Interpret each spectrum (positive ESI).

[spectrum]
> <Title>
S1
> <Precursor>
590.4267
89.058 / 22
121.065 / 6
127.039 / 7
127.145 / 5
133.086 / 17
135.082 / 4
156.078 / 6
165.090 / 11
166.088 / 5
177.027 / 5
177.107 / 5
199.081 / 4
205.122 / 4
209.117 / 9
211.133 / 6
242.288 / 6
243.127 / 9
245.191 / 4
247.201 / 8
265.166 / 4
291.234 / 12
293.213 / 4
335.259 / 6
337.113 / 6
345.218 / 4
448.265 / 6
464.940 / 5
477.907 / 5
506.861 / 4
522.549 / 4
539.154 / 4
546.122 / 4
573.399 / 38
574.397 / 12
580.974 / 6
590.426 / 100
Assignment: Tentative composition C31H60NO9+. Elutes at 489 s.
Annotated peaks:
- 590.426 C31H60NO9+ (precursor)
- 574.397 C30H56NO9+ (CH4 lost)
- 573.399 C31H57O9+ (NH3 lost)
- 291.234 C19H31O2+
- 245.191 C17H25O+
- 211.133 C12H19O3+
- 209.117 C12H17O3+
- 205.122 C13H17O2+
- 199.081 C6H15O7+
- 165.090 C10H13O2+
- 127.039 C6H7O3+
- 121.065 C8H9O+

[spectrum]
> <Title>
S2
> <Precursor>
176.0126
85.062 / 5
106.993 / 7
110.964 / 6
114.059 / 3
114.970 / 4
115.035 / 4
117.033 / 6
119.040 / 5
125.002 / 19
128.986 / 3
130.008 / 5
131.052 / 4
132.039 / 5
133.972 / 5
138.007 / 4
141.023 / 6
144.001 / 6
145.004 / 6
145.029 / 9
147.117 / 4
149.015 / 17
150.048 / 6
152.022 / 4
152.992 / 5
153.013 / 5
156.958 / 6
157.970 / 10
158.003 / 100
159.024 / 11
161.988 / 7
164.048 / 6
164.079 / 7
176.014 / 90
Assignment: Neutral losses: H2O to 158.003. Tentative formulas, best first: C4H6N3O3S+ 0.11. Elutes at 153 s.

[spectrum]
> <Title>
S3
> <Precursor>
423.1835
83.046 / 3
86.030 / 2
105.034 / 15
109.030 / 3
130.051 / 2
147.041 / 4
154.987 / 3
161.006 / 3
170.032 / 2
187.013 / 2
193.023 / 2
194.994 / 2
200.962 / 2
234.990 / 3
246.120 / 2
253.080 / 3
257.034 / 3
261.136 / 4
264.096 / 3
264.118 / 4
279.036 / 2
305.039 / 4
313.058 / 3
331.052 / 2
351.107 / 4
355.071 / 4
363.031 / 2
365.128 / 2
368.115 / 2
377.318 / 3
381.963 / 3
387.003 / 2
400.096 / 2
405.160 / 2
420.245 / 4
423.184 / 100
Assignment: The ion is C16H32NaO11+. This ion alone may not settle the call. Elutes at 82 s.

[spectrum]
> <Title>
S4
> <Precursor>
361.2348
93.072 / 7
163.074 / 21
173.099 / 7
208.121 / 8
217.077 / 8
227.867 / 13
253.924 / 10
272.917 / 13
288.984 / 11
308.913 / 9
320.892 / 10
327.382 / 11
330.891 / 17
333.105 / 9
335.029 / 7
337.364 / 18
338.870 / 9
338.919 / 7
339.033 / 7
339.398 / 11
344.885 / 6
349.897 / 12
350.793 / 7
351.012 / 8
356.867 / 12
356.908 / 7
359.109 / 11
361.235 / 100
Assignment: Tentative composition C20H34NaO4+. This ion alone may not settle the call. Elutes at 450 s.

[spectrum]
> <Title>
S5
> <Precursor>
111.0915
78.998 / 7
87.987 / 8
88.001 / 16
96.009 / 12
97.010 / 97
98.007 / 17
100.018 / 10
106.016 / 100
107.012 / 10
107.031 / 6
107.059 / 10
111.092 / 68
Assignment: Tentative composition C6H11N2+. Much of the strong signal is not assigned to this ion. Elutes at 846 s.

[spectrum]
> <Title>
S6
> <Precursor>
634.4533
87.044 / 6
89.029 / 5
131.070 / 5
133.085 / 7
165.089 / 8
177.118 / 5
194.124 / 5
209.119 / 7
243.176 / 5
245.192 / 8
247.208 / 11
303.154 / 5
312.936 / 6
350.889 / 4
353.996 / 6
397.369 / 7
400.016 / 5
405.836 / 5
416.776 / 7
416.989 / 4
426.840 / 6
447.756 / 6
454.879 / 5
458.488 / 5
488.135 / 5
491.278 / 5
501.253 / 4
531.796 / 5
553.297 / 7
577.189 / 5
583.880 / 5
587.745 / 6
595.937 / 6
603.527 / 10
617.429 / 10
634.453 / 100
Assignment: Tentative composition C33H64NO10+. Elutes at 486 s.

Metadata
Source: Citrus sinensis
Acquired on: maXis 4G
Preparation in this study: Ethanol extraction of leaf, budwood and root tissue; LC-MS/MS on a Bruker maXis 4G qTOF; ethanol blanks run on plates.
Extract: ethanol
Title: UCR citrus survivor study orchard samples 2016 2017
